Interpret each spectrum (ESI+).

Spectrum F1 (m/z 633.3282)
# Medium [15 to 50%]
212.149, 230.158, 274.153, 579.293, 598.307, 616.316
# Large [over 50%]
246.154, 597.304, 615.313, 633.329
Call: Precursor loses H2O to 615.313, 2 H2O to 597.304, 3 H2O to 579.293. RT = 1.3 min

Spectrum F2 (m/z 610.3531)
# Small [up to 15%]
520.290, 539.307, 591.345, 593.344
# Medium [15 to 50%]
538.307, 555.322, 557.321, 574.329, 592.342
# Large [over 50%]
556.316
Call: Precursor loses H2O to 592.342, 2 H2O to 574.329, 3 H2O to 556.316. RT = 2.6 min

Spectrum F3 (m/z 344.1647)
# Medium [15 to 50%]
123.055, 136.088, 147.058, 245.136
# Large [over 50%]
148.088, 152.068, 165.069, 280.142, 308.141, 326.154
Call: Formula candidates: C15H26N3O4S+ (100% of fragment height). Precursor loses H2O to 326.154, 2 H2O to 308.141. RT = 4.2 min

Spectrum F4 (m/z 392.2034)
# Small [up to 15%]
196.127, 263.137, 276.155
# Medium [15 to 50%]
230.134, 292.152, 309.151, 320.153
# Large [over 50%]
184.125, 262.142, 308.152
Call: Formula candidates: C19H31NNaO6+ (96% of fragment height). RT = 4.3 min

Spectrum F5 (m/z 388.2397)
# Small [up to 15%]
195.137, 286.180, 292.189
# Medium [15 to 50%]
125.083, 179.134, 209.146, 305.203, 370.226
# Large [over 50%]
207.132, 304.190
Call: Precursor loses H2O to 370.226. RT = 4.4 min

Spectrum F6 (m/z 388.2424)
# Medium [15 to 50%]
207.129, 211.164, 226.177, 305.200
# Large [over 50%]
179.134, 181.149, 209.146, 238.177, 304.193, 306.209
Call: Not annotated. RT = 5.9 min

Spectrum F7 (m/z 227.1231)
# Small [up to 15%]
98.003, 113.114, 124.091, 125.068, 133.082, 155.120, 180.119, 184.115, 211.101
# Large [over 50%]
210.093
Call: Formula candidates: C11H19N2OS+ (35% of fragment height). RT = 9.6 min

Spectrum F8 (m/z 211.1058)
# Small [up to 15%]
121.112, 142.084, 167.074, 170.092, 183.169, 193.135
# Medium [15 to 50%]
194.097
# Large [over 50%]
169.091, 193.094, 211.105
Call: Precursor loses H2O to 193.094. RT = 10.6 min

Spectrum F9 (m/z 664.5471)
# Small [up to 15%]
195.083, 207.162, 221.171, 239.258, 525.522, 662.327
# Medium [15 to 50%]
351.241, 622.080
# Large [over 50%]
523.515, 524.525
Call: Formula candidates: C35H74N3O8+ (86% of fragment height). RT = 10.9 min

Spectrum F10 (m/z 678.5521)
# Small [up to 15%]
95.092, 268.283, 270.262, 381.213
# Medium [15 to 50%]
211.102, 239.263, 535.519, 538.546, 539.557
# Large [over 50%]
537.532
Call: Precursor loses C2H8NO4P to 537.532. RT = 11.5 min

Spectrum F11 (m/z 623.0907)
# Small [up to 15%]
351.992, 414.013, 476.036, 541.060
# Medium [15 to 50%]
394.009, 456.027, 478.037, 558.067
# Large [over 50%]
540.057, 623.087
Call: Formula candidates: C18H29N2O18P2+ (100% of fragment height). RT = 12.8 min

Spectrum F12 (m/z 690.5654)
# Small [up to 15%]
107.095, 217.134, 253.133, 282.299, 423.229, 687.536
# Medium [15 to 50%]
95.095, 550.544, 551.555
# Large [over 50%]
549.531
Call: Formula candidates: C42H76NO6+ (65% of fragment height). RT = 13.1 min

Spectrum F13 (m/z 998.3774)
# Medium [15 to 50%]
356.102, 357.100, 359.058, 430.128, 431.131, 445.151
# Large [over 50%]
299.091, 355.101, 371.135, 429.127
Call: Reads as siloxane background ion. A better scan would help confirm this. RT = 13.5 min

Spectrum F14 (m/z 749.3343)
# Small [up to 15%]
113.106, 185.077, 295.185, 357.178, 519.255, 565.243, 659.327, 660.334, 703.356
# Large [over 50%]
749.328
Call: Fragments with one fitting formula: 113.106 C6H13N2+. RT = 19.0 min

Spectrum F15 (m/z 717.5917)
# Small [up to 15%]
95.094, 135.129, 219.234, 237.244, 265.279, 280.290, 578.575
# Medium [15 to 50%]
576.560, 577.570 [C37H73N2O2+ loss of C3H9O4P]
# Large [over 50%]
575.558
Call: Tentatively the lipid PE-Cer 38:1;O2 (C40H81N2O6P, [M+H]+). RT = 19.7 min

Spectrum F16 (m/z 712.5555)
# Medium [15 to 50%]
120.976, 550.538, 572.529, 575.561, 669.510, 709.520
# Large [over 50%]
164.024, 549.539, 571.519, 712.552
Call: Formula candidates: C44H74NO6+ (84% of fragment height). RT = 20.4 min

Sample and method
Study organism: Colostethus panamansis
Instrument: maXis
Setting: dorsal skin
Medium: R2A broth
Extract: ethyl acetate
Data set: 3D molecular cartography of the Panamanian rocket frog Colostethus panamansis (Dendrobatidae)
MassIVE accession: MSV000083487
